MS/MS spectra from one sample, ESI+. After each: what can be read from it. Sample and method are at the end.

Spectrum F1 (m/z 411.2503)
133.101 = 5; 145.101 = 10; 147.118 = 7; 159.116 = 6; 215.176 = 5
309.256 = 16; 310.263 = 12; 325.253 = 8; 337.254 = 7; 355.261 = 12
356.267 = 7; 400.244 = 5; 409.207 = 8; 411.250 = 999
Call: C24H36NaO4+; most likely C24H36O4 as [M+Na]+. No structure assigned. Observed at 339 s.
Peak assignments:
- 133.101 C10H13+
- 145.101 C11H13+
- 147.118 C11H15+
- 159.116 C12H15+
- 325.253 C23H33O+
- 337.254 C24H33O+
- 411.250 precursor
Possible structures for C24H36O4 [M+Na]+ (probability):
- 3,12-Diketocholanic acid, CC(CCC(=O)O)C1CCC2C3CCC4CC(=O)CCC4(C)C3CC(=O)C12C: 38%
- 3,7-Diketocholanic acid, CC(CCC(=O)O)C1CCC2C3C(=O)CC4CC(=O)CCC4(C)C3CCC12C: 4%
- 3,6-Diketocholanic acid, CC(CCC(=O)O)C1CCC2C3CC(=O)C4CC(=O)CCC4(C)C3CCC12C: 4%
- something else: 54%

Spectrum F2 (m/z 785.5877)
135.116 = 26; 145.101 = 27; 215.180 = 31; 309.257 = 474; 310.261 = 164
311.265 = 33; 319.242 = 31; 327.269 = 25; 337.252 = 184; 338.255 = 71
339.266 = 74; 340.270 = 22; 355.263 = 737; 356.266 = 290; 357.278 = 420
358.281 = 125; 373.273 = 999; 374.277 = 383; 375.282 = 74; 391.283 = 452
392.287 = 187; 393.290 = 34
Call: Ion formula probably C48H81O8+. Observed at 335 s.
Peak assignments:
- 309.257 C23H33+
- 337.252 C24H33O+
- 355.263 C24H35O2+
- 357.278 C24H37O2+
- 373.273 C24H37O3+
- 391.283 C24H39O4+

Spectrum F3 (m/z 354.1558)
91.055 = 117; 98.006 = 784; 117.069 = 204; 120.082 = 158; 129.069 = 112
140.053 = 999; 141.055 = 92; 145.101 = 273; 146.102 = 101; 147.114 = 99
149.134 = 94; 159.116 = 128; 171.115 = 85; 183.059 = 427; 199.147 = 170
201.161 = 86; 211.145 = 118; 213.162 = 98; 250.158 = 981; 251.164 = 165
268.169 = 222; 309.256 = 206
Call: Low-mass fragments fit 159.116 C12H15+, 145.101 C11H13+, 91.055 C7H7+. Observed at 340 s.

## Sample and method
Source: Homo sapiens
Acquired on: maXis
Preparation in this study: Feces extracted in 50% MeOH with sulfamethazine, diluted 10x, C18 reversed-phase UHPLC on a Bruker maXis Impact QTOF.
This injection: method: C18 RP-UHPLC, Bruker maXis Impact; material: feces; treatment: with buffer; extract: 50% methanol; clinical group: HIV infection with opioid and methamphetamine addiction
Study: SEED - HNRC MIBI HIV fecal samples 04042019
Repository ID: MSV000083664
